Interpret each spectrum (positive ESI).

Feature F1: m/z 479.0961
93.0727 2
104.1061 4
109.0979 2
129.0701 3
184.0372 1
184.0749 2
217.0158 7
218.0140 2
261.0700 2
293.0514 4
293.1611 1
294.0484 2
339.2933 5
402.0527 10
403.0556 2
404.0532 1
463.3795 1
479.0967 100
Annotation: Small ions: 129.0701 C10H9+, 104.1061 C5H14NO+. Observed at 881 s.

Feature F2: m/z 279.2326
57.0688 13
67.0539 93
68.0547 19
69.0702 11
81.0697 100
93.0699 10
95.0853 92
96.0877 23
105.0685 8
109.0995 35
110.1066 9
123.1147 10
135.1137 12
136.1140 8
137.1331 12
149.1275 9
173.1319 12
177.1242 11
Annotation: Composition C18H31O2+; not identified further. A better scan would help confirm this. Observed at 894 s.
Annotated peaks: 137.1331 = C10H17+; 95.0853 = C7H11+; 93.0699 = C7H9+; 81.0697 = C6H9+; 69.0702 = C5H9+; 67.0539 = C5H7+

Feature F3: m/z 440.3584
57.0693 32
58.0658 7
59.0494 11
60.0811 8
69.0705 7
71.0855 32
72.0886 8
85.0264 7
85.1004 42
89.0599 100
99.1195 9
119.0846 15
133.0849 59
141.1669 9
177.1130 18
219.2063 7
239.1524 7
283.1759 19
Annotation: Tentatively CCCCCCCCCCOCCOCCOCCOCCOCCOCCO or a related isomer (C22H46O7, [M+NH4]+). Observed at 898 s.
Candidates for C22H46O7 [M+NH4]+, with the chance of each: CCCCCCCCCCOCCOCCOCCOCCOCCOCCO (58%); CC(C)CCCCCCCOCCOCCOCCOCCOCCOCCO (6%); something else (36%)
Annotated peaks: 283.1759 = C12H27O7+; 133.0849 = C6H13O3+; 119.0846 = C9H11+; 89.0599 = C4H9O2+; 85.1004 = C6H13+; 71.0855 = C5H11+; 69.0705 = C5H9+; 59.0494 = C3H7O+; 57.0693 = C4H9+

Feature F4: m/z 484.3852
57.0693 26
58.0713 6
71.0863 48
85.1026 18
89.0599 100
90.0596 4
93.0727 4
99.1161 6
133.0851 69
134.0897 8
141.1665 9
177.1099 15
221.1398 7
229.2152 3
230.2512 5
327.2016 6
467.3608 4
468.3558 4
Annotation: Tentatively CCCCCCCCCCOCCOCCOCCOCCOCCOCCOCCO or a related isomer (C24H50O8, [M+NH4]+). Class: Organooxygen compounds. Observed at 899 s.
Candidates for C24H50O8 [M+NH4]+, with the chance of each: CCCCCCCCCCOCCOCCOCCOCCOCCOCCOCCO (66%); something else (34%)
Annotated peaks: 327.2016 = C14H31O8+; 133.0851 = C6H13O3+; 99.1161 = C7H15+; 89.0599 = C4H9O2+; 71.0863 = C5H11+; 57.0693 = C4H9+

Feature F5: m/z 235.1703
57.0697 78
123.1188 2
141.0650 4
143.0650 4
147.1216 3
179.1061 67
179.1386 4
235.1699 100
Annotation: Tentatively 3,5-Ditert-butyl-4-hydroxybenzaldehyde, CC(C)(C)c1cc(C=O)cc(C(C)(C)C)c1O (C15H22O2, [M+H]+). Observed at 899 s.
Candidates for C15H22O2 [M+H]+, with the chance of each: 3,5-Ditert-butyl-4-hydroxybenzaldehyde, CC(C)(C)c1cc(C=O)cc(C(C)(C)C)c1O (55%); 3,5-Di-tert-butylsalicylaldehyde, CC(C)(C)c1cc(C=O)c(O)c(C(C)(C)C)c1 (13%); something else (32%)
Annotated peaks: 235.1699 = precursor; 179.1061 = C11H15O2+; 57.0697 = C4H9+

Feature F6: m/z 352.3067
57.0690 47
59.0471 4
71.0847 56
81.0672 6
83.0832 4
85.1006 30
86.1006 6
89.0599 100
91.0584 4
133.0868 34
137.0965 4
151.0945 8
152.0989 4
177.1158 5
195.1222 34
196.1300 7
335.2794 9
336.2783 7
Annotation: Tentatively 2-[2-[2-(2-decoxyethoxy)ethoxy]ethoxy]ethanol, CCCCCCCCCCOCCOCCOCCOCCO or a related isomer (C18H38O5, [M+NH4]+). Class: Organooxygen compounds. Observed at 900 s.
Candidates for C18H38O5 [M+NH4]+, with the chance of each: 2-[2-[2-(2-decoxyethoxy)ethoxy]ethoxy]ethanol, CCCCCCCCCCOCCOCCOCCOCCO (56%); 2-[2-[2-[2-(8-methylnonoxy)ethoxy]ethoxy]ethoxy]ethanol, CC(C)CCCCCCCOCCOCCOCCOCCO (8%); something else (36%)
Annotated peaks: 335.2794 = C18H39O5+; 195.1222 = C8H19O5+; 137.0965 = C9H13O+; 85.1006 = C6H13+; 71.0847 = C5H11+; 57.0690 = C4H9+

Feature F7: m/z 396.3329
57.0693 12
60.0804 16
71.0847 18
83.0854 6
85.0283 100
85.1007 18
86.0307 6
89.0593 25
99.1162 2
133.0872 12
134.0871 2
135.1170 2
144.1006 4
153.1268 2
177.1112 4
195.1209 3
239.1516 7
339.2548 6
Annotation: Small ions: 89.0593 C4H9O2+, 85.1007 C6H13+, 85.0283 C4H5O2+, 83.0854 C6H11+, 71.0847 C5H11+, 60.0804 C3H10N+, 57.0693 C4H9+. Observed at 901 s.

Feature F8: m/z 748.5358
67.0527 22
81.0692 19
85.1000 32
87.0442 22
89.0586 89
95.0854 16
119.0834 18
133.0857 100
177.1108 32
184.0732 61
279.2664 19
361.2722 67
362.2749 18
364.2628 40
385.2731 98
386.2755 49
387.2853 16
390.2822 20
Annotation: Small ions: 95.0854 C7H11+, 89.0586 C4H9O2+, 87.0442 C4H7O2+, 81.0692 C6H9+. Observed at 903 s.

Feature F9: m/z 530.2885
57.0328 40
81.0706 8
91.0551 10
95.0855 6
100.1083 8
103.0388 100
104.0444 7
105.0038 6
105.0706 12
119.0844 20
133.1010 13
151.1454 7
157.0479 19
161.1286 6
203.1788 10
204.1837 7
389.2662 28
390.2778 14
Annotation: Ion formula probably C26H45NO8P+. Observed at 915 s.
Annotated peaks: 390.2778 = C20H41NO4P+; 389.2662 = C24H37O4+; 203.1788 = C15H23+; 133.1010 = C10H13+; 119.0844 = C9H11+; 105.0706 = C8H9+; 103.0388 = C4H7O3+; 95.0855 = C7H11+; 91.0551 = C7H7+; 81.0706 = C6H9+; 57.0328 = C3H5O+

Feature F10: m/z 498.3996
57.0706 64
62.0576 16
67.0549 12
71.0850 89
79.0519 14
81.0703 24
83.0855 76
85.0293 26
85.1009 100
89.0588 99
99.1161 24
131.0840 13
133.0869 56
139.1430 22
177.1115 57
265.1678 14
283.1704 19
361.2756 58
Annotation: Ion formula probably C25H56NO8+. Observed at 918 s.
Candidates for C25H52O8 [M+NH4]+, with the chance of each: CCCCCCCCCCCOCCOCCOCCOCCOCCOCCOCCO (30%); CCCCCCCCCCOCC(C)OCCOCCOCCOCCOCCOCCO (15%); something else (55%)
Annotated peaks: 177.1115 = C8H17O4+; 99.1161 = C7H15+; 89.0588 = C4H9O2+; 85.1009 = C6H13+; 83.0855 = C6H11+; 81.0703 = C6H9+; 71.0850 = C5H11+; 67.0549 = C5H7+; 57.0706 = C4H9+

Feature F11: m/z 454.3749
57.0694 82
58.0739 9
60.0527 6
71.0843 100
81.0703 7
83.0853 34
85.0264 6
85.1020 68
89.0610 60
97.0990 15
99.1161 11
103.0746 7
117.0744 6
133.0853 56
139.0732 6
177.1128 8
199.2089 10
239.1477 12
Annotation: C23H52NO7+; most likely C23H48O7 as [M+NH4]+. No structure assigned. Class: Organooxygen compounds. Observed at 918 s.
Candidates for C23H48O7 [M+NH4]+, with the chance of each: CCCCCCCCCCOCC(C)OCCOCCOCCOCCOCCO (in silico) (17%); something else (83%)
Annotated peaks: 239.1477 = C10H23O6+; 177.1128 = C8H17O4+; 133.0853 = C6H13O3+; 103.0746 = C5H11O2+; 99.1161 = C7H15+; 85.1020 = C6H13+; 83.0853 = C6H11+; 81.0703 = C6H9+; 57.0694 = C4H9+

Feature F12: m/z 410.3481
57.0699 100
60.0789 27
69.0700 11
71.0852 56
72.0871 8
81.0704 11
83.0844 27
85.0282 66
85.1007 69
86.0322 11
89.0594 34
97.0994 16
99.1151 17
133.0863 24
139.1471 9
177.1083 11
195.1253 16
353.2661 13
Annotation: Small ions: 139.1471 C10H19+, 133.0863 C6H13O3+, 89.0594 C4H9O2+, 85.1007 C6H13+, 85.0282 C4H5O2+, 83.0844 C6H11+, 81.0704 C6H9+, 71.0852 C5H11+, 69.0700 C5H9+, 57.0699 C4H9+. Observed at 918 s.

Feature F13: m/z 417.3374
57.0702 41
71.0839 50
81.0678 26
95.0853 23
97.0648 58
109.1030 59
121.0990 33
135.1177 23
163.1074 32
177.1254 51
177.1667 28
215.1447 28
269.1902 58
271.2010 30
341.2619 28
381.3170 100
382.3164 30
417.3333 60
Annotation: Composition C27H45O3+; not identified further. Much of the strong signal is not assigned to this ion. Observed at 920 s.

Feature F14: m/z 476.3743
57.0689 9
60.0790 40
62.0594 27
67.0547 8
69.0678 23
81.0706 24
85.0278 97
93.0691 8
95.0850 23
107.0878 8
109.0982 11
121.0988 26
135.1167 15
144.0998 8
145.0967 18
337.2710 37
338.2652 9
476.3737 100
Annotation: Composition C29H50NO4+; not identified further. A better scan would help confirm this. Observed at 933 s.
Annotated peaks: 476.3737 = precursor; 135.1167 = C10H15+; 95.0850 = C7H11+; 93.0691 = C7H9+; 85.0278 = C4H5O2+; 81.0706 = C6H9+; 67.0547 = C5H7+; 62.0594 = C2H8NO+; 57.0689 = C4H9+

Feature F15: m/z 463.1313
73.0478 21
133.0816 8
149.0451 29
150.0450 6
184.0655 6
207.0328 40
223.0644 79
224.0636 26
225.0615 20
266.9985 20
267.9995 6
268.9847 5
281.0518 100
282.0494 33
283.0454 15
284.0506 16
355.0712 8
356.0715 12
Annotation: Likely siloxane background ion. Observed at 944 s.

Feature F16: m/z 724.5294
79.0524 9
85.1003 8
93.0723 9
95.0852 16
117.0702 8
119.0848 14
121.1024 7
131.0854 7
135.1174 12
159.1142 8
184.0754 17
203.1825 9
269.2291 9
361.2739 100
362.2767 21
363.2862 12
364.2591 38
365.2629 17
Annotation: C41H75NO7P+; most likely C41H74NO7P as [M+H]+. No structure assigned. Class: Glycerophospholipids. Observed at 951 s.
Annotated peaks: 364.2591 = C18H39NO4P+; 361.2739 = C23H37O3+; 184.0754 = C12H10NO+; 135.1174 = C10H15+; 131.0854 = C10H11+; 119.0848 = C9H11+; 117.0702 = C9H9+; 95.0852 = C7H11+; 85.1003 = C6H13+

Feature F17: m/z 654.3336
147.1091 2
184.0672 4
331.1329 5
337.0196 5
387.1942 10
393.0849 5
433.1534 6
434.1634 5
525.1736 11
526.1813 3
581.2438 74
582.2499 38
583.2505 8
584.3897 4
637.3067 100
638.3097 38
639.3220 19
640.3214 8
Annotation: Ion formula probably C33H54NO8P2+. The call may need more than this one scan. Observed at 965 s.
Candidates for C33H50O8P2 [M+NH4]+, with the chance of each: CC(C)(C)c1ccc(OP2(=O)OCC3(CO2)COP(=O)(Oc2ccc(C(C)(C)C)cc2C(C)(C)C)OC3)c(C(C)(C)C)c1 (34%); something else (66%)
Annotated peaks: 637.3067 = C33H51O8P2+; 582.2499 = C29H44O8P2+•; 581.2438 = C29H43O8P2+; 434.1634 = C22H30NO4P2+; 433.1534 = C19H31O7P2+; 393.0849 = C15H23O8P2+; 331.1329 = C22H19O3+

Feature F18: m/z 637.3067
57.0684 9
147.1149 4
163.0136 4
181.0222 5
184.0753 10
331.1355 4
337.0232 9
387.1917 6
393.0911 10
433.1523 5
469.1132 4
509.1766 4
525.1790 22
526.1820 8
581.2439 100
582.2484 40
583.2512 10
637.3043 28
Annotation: Ion formula probably C33H51O8P2+. Observed at 967 s.
Candidates for C33H50O8P2 [M+H]+, with the chance of each: CC(C)(C)c1ccc(OP2(=O)OCC3(CO2)COP(=O)(Oc2ccc(C(C)(C)C)cc2C(C)(C)C)OC3)c(C(C)(C)C)c1 (47%); something else (53%)
Annotated peaks: 637.3043 = precursor; 581.2439 = C29H43O8P2+; 525.1790 = C25H35O8P2+; 433.1523 = C19H31O7P2+; 337.0232 = C11H15O8P2+

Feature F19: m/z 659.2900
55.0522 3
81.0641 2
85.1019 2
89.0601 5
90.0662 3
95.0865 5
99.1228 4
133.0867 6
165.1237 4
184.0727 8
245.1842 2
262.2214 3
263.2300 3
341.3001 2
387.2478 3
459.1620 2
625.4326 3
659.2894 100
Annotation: Small ions: 89.0601 C4H9O2+, 85.1019 C6H13+. Observed at 967 s.

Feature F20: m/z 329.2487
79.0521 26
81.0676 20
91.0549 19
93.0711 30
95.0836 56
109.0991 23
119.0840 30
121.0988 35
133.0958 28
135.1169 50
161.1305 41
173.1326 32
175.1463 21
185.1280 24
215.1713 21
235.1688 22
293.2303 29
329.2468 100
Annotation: Composition C22H33O2+; not identified further. Much of the strong signal is not assigned to this ion. Observed at 967 s.

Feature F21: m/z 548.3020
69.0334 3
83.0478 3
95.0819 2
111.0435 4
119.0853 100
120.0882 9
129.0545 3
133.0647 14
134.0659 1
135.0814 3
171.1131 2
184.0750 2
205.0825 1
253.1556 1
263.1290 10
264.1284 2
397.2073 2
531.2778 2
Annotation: Small ions: 119.0853 C9H11+. Observed at 970 s.

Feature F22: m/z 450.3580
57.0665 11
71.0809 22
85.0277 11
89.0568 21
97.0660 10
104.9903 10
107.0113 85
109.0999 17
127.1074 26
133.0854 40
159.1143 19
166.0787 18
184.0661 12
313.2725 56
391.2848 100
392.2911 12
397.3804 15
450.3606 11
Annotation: Ion formula probably C27H48NO4+. Observed at 999 s.

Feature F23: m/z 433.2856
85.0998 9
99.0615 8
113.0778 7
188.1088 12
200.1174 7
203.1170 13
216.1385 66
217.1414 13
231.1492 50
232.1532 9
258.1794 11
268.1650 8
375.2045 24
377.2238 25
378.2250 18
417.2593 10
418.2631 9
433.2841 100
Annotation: Tentatively CCOc1ccc2c(c1)C(C)=CC(C)(C)N2c1cc(OCC)cc2c1NC(C)(C)C=C2C (C28H36N2O2, [M+H]+). A better scan would help confirm this. Observed at 1079 s.
Candidates for C28H36N2O2 [M+H]+, with the chance of each: CCOc1ccc2c(c1)C(C)=CC(C)(C)N2c1cc(OCC)cc2c1NC(C)(C)C=C2C (68%); something else (32%)
Annotated peaks: 433.2841 = precursor; 418.2631 = C27H34N2O2+•; 377.2238 = C24H29N2O2+; 375.2045 = C24H27N2O2+; 231.1492 = C14H19N2O+; 216.1385 = C14H18NO+; 203.1170 = C12H15N2O+

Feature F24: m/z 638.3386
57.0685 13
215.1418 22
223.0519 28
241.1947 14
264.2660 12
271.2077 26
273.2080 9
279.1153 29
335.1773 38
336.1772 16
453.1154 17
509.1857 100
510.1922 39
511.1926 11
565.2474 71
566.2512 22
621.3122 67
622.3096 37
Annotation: Ion formula probably C33H54NO7P2+. Observed at 1166 s.
Annotated peaks: 621.3122 = C33H51O7P2+; 565.2474 = C29H43O7P2+; 510.1922 = C25H36O7P2+•; 509.1857 = C25H35O7P2+; 241.1947 = C18H25+; 223.0519 = C11H12O3P+; 215.1418 = C15H19O+

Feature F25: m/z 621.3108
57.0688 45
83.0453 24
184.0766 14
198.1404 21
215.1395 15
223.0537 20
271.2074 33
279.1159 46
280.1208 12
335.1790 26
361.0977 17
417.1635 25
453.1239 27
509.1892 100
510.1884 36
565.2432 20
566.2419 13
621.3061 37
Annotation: Precursor loses C4H8 to 565.2432. Observed at 1168 s.

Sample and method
Sample origin: Homo sapiens
Mass spectrometer: 6545 Q-TOF LC/MS
Sample: material: lung cancer cell lysate; strain: A549
Dataset: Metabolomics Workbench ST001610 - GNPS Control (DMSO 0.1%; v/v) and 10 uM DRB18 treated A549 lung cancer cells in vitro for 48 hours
